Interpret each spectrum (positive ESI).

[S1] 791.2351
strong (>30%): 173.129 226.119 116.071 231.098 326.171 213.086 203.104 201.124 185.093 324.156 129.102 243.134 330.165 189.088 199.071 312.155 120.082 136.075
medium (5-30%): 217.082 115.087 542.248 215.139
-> Fragments with one fitting formula: 173.129 C8H17N2O2+, 116.071 C5H10NO2+, 115.087 C5H11N2O+. Retention time: 3.3 min.

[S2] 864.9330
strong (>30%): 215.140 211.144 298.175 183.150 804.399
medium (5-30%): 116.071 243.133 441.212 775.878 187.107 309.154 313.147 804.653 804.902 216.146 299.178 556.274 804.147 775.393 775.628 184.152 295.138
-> Fragments with one fitting formula: 116.071 C5H10NO2+. Retention time: 3.5 min.

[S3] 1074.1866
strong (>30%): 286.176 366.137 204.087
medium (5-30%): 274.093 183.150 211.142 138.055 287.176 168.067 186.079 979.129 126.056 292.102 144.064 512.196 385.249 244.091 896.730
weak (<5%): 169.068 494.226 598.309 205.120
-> Fragments with one fitting formula: 168.067 C8H10NO3+, 138.055 C7H8NO2+, 126.056 C6H8NO2+. Retention time: 3.7 min.

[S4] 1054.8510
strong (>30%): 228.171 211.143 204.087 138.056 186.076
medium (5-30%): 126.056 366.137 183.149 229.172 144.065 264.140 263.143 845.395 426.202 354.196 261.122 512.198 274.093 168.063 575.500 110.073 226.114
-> Fragments with one fitting formula: 138.056 C7H8NO2+, 126.056 C6H8NO2+. Retention time: 3.8 min.

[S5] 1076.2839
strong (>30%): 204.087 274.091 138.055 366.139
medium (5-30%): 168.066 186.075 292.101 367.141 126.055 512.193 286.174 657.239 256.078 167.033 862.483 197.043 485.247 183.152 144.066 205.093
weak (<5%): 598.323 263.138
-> Fragments with one fitting formula: 144.066 C6H10NO3+, 138.055 C7H8NO2+. Retention time: 3.8 min.

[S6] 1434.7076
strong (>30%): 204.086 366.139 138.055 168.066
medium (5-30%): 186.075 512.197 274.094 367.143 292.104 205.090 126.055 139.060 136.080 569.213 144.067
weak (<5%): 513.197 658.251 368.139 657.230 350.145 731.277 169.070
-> Fragments with one fitting formula: 168.066 C8H10NO3+, 138.055 C7H8NO2+. Retention time: 3.8 min.

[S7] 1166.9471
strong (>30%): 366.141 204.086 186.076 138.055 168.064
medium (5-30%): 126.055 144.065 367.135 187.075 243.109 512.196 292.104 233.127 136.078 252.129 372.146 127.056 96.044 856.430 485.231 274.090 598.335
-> Fragments with one fitting formula: 144.065 C6H10NO3+, 138.055 C7H8NO2+, 126.055 C6H8NO2+. Retention time: 3.8 min.

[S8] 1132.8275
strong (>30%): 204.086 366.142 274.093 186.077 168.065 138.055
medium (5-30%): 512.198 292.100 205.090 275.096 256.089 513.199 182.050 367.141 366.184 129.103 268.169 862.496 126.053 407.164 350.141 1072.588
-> Fragments with one fitting formula: 129.103 C6H13N2O+. Retention time: 4.0 min.

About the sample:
Source: Homo sapiens
Instrument: maXis
Run details: method: positive ESI, C18 RP-UPLC, maXis Impact, 10 uL injection; material: breast milk; clinical group: healthy; extract: methanol-water (4:1)
Repository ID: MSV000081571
